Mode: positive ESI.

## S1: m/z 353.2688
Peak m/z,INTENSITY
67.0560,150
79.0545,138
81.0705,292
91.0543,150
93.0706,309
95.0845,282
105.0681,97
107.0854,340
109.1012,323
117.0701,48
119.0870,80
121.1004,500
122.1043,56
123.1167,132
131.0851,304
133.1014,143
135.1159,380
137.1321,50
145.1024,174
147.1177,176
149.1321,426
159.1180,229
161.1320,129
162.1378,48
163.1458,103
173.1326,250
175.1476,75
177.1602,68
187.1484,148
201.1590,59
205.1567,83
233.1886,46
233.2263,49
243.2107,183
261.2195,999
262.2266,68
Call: A weak lead: MG 18:3, C21H36O4, [M+H]+. Elutes at 6.9 min.
Peaks:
- 261.2195: C18H29O+ (loss of C3H8O3)
- 243.2107: C18H27+
- 233.2263: C17H29+
- 233.1886: C16H25O+
- 187.1484: C14H19+
- 175.1476: C13H19+
- 173.1326: C13H17+
- 161.1320: C12H17+
- 149.1321: C11H17+
- 137.1321: C10H17+
- 135.1159: C10H15+
- 133.1014: C10H13+
- 131.0851: C10H11+
- 123.1167: C9H15+
- 121.1004: C9H13+
- 117.0701: C9H9+
- 109.1012: C8H13+
- 107.0854: C8H11+
- 95.0845: C7H11+
- 93.0706: C7H9+
- 91.0543: C7H7+
- 81.0705: C6H9+
- 79.0545: C6H7+

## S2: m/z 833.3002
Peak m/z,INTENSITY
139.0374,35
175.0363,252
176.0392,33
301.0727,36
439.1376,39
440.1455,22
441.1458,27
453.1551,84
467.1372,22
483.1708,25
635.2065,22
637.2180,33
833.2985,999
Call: Likely formula C42H50O16 ([M+Na]+, ion C42H50NaO16+). Elutes at 5.0 min.
Peaks:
- 833.2985: C42H50NaO16+ (precursor)
- 635.2065: C32H36NaO12+
- 483.1708: C19H31O14+
- 175.0363: C8H8NaO3+
Ranked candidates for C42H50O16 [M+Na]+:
- COc1cc(C(O)C(CO)Oc2c(OC)cc(C3OCC4C(c5cc(OC)c(OC(CO)C(O)c6ccc(O)c(OC)c6)c(OC)c5)OCC34)cc2OC)ccc1O (0.22)
- COc1cc(C(O)C(CO)Oc2ccc(C(O)C(CO)Oc3c(OC)cc(C4OCC5C(c6cc(OC)c(O)c(OC)c6)OCC45)cc3OC)cc2OC)ccc1O (0.06)
- COc1cc(C(O)C(CO)Oc2c(OC)cc(C(O)C(CO)Oc3c(OC)cc(C4Oc5c(OC)cc(C=CCO)cc5C4CO)cc3OC)cc2OC)ccc1O (0.05)
- COc1cc(C(O)C(CO)Oc2c(OC)cc(C3OCC4C(c5cc(OC)c(OC(CO)C(O)c6cccc(O)c6OC)c(OC)c5)OCC34)cc2OC)ccc1O (0.04)
- not listed (0.63)

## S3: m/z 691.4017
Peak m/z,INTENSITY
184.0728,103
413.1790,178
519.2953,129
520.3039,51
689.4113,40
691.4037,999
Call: Candidate ion formulas, none certain: C38H59O11+ (87% of fragment height). Elutes at 7.9 min.

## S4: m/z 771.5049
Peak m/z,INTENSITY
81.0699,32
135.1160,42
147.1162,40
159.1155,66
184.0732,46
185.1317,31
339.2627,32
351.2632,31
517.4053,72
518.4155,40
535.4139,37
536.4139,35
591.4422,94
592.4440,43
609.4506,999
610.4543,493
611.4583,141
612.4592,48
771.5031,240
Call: Mass differences fit C6H10O5 to 609.4506. Small ions: 159.1155 C12H15+. Elutes at 8.0 min.

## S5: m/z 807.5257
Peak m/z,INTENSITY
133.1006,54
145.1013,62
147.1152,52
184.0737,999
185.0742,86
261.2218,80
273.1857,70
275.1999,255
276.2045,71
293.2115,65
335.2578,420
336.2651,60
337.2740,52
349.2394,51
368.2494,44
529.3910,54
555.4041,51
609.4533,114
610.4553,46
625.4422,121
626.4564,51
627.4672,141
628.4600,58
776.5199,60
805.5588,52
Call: Small ions: 145.1013 C11H13+, 133.1006 C10H13+. Elutes at 7.8 min.

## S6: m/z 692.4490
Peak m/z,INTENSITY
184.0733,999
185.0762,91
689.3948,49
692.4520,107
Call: Likely formula C35H66NO10P ([M+H]+, ion C35H67NO10P+). Class: Glycerophospholipids. Elutes at 7.7 min.
Peaks:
- 692.4520: C35H67NO10P+ (precursor)
- 184.0733: C5H15NO4P+

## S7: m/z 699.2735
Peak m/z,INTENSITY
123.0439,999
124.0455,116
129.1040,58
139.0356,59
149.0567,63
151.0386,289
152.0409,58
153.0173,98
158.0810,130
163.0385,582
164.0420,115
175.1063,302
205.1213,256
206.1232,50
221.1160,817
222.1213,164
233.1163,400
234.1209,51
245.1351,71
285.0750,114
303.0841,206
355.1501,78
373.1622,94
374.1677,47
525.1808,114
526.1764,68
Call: Small ions: 158.0810 C7H12NO3+, 123.0439 C7H7O2+. Elutes at 5.1 min.

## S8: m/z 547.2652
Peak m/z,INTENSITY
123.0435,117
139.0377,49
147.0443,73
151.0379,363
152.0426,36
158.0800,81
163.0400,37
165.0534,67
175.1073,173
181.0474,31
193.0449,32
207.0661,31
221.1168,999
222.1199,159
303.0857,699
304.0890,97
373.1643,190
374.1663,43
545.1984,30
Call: Candidate ion formulas, none certain: C28H39N2O9+ (90% of fragment height). Elutes at 4.6 min.

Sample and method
Source given for the study: food metagenome
Instrument: maXis
Study design: Food and beverage samples (tea, coffee, tomato, meat, milk and yogurt) were profiled by untargeted LC-MS/MS as part of a FoodOmics class project. The design is mainly a survey of food types, with some time-course tomato samples.
Method: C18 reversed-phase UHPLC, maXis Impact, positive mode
Material: Green tea
Extract: ethanol
Data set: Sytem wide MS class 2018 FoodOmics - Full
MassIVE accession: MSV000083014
